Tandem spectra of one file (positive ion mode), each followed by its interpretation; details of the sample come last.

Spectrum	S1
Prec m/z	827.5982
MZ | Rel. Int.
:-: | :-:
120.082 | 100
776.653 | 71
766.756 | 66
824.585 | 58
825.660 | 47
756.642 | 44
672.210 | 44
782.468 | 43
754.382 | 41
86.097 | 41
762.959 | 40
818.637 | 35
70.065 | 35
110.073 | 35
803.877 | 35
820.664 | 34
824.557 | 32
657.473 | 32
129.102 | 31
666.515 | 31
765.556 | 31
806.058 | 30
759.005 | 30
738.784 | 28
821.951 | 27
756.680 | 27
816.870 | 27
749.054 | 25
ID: No confident match or formula. The spectrum may be mixed. It comes off at 8.2 min. CE 15.

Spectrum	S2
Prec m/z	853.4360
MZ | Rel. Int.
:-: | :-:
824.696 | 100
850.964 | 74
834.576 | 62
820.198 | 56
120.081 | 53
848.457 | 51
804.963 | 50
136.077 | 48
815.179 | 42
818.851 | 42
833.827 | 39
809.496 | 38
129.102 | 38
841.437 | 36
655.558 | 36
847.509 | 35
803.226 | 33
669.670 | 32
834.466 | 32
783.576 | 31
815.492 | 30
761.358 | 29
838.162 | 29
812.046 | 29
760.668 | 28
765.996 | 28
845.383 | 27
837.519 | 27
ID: Unassigned. The spectrum may be mixed. It comes off at 8.0 min. CE 15.

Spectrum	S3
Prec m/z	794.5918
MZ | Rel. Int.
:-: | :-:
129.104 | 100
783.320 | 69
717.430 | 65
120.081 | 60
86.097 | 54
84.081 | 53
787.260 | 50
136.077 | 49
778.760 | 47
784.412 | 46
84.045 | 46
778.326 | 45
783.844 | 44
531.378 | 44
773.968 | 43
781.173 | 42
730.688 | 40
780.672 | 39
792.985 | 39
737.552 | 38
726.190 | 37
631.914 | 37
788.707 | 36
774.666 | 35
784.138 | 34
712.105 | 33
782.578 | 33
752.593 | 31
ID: Unassigned. The spectrum may be mixed. It comes off at 7.7 min. CE 15.

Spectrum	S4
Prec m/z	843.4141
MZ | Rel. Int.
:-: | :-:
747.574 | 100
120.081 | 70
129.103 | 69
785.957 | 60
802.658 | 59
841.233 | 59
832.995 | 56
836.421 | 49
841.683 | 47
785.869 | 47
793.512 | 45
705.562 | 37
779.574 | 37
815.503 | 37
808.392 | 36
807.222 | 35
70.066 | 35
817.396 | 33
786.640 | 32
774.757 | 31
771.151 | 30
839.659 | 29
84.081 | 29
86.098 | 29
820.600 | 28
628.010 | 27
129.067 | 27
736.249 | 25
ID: Unknown. The spectrum may be mixed. It comes off at 8.3 min. CE 15.

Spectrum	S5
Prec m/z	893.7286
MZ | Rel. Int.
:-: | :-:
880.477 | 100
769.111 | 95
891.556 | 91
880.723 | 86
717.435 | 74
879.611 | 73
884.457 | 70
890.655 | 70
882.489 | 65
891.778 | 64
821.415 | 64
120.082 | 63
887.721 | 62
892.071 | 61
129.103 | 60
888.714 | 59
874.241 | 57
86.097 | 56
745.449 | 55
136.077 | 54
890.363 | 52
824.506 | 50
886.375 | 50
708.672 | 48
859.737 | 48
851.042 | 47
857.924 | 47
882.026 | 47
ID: Reads as multiply charged ion. Another ion of the same compound would help confirm this. The spectrum may be mixed. It comes off at 7.8 min. CE 15.

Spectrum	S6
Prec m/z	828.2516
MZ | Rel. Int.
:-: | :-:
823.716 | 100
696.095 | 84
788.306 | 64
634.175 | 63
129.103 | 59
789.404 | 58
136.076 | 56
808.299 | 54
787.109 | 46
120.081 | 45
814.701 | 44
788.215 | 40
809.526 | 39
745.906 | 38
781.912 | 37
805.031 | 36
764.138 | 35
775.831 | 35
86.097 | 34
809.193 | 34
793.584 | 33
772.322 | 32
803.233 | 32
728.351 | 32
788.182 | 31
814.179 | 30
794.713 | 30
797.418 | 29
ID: Not annotated. The spectrum may be mixed. It comes off at 8.6 min. CE 15.

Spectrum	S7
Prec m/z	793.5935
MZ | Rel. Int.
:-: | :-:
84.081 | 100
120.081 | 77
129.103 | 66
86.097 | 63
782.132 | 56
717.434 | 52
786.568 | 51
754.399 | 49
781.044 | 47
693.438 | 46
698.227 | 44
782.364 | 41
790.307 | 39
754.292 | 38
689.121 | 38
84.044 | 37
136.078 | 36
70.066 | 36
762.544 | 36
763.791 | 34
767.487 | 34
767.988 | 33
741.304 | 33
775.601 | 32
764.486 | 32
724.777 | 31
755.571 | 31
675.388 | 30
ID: Losses from the precursor: CH5N to 762.544. The spectrum may be mixed. It comes off at 8.0 min. CE 15.

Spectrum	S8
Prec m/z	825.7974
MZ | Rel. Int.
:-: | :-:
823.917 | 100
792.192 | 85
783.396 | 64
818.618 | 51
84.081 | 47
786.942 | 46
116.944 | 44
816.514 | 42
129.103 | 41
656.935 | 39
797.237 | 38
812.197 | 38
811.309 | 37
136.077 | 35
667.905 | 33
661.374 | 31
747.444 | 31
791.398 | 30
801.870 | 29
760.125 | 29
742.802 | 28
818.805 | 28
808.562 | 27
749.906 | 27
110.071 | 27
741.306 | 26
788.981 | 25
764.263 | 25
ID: Unknown. The spectrum may be mixed. It comes off at 7.8 min. CE 15.

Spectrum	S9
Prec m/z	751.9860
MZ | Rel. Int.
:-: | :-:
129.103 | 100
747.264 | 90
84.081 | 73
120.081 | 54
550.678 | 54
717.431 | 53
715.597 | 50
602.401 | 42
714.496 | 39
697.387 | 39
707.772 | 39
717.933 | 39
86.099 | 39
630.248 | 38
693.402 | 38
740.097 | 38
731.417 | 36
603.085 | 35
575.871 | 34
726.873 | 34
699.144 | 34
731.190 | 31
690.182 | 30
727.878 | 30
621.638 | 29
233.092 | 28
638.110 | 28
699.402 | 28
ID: No confident match or formula. The spectrum may be mixed. It comes off at 7.8 min. CE 15.

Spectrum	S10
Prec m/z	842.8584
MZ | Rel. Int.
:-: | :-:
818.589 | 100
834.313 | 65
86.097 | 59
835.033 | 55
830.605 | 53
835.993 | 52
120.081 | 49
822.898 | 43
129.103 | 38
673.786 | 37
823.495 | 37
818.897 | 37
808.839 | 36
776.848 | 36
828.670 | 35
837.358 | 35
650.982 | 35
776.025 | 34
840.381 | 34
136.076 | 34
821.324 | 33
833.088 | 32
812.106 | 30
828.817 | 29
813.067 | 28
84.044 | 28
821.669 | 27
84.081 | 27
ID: No confident match or formula. The spectrum may be mixed. It comes off at 8.4 min. CE 15.

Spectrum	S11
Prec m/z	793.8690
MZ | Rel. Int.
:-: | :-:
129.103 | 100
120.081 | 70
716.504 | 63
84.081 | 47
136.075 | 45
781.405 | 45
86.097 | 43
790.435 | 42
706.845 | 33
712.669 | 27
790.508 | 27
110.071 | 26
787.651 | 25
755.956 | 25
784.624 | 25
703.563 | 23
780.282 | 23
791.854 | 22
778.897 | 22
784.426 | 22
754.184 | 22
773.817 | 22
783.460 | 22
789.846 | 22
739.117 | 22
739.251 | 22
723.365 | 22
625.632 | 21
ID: Not annotated. The spectrum may be mixed. It comes off at 8.1 min. CE 15.

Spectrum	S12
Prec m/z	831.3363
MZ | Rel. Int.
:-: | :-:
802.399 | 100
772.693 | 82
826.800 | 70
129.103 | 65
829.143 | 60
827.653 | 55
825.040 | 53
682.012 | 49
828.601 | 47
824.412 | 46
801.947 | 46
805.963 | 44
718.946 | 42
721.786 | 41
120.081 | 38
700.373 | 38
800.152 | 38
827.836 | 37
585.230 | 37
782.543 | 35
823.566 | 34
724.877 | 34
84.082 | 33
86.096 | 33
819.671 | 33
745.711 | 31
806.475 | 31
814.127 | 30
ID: No annotation. The spectrum may be mixed. It comes off at 7.9 min. CE 15.

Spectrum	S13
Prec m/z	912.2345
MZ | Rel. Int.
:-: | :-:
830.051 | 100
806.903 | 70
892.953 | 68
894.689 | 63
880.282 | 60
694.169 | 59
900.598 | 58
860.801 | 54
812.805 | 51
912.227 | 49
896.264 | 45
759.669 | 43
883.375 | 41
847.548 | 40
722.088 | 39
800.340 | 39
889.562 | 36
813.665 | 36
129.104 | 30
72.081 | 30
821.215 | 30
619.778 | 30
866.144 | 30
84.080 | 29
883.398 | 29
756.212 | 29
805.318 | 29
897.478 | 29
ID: Unassigned. The spectrum may be mixed. It comes off at 8.3 min. CE 15.

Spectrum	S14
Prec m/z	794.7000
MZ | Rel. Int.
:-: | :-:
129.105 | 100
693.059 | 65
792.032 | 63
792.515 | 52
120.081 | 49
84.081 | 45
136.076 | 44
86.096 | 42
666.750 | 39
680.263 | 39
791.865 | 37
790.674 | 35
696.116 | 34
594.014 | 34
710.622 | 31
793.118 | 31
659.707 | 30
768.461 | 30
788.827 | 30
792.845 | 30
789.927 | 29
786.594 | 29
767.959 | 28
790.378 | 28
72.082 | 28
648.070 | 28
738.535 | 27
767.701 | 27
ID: Not annotated. The spectrum may be mixed. It comes off at 7.8 min. CE 15.

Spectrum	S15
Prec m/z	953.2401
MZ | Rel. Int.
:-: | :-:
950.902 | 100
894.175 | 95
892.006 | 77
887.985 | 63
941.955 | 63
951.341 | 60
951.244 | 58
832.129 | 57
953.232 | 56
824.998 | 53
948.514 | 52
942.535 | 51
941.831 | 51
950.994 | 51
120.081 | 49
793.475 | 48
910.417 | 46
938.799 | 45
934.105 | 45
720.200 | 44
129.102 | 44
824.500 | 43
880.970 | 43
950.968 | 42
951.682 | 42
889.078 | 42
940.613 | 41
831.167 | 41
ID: Reads as multiply charged ion. Another ion of the same compound would help confirm this. The spectrum may be mixed. It comes off at 7.8 min. CE 15.

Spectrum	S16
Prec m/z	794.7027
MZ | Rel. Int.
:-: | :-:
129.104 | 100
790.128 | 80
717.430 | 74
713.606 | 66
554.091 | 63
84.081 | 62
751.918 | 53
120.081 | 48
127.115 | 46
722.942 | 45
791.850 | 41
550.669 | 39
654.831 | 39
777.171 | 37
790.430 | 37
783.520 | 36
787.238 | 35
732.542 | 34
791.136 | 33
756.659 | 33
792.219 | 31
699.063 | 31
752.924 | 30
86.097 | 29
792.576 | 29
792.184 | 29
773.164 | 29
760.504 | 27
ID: Not annotated. The spectrum may be mixed. It comes off at 7.9 min. CE 15.

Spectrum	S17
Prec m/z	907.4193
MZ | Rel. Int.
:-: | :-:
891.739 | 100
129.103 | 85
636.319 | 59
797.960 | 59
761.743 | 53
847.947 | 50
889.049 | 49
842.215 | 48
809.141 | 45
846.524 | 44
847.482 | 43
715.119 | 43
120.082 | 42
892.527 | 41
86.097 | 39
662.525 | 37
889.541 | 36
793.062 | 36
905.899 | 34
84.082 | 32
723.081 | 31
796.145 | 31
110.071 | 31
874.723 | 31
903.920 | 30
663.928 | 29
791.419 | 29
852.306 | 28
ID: Unknown. The spectrum may be mixed. It comes off at 8.6 min. CE 15.

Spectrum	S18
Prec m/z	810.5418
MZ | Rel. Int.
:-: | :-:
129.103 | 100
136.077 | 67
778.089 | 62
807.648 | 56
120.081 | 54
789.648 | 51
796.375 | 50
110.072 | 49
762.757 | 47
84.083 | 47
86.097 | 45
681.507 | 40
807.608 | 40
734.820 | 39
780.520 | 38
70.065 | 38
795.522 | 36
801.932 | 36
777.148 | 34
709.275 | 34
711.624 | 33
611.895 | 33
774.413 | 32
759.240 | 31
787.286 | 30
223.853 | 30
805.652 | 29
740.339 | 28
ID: No annotation. The spectrum may be mixed. It comes off at 8.2 min. CE 15.

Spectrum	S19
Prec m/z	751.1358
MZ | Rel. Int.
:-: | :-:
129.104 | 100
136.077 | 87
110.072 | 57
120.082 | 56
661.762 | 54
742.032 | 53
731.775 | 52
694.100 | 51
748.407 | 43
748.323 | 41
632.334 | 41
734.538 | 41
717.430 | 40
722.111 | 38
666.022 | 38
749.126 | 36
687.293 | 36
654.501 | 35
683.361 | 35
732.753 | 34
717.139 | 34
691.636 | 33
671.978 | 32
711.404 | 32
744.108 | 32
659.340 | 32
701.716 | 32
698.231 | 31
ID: No annotation. The spectrum may be mixed. It comes off at 8.0 min. CE 15.

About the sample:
Mass spectrometer: Waters SYNAPT G2-S
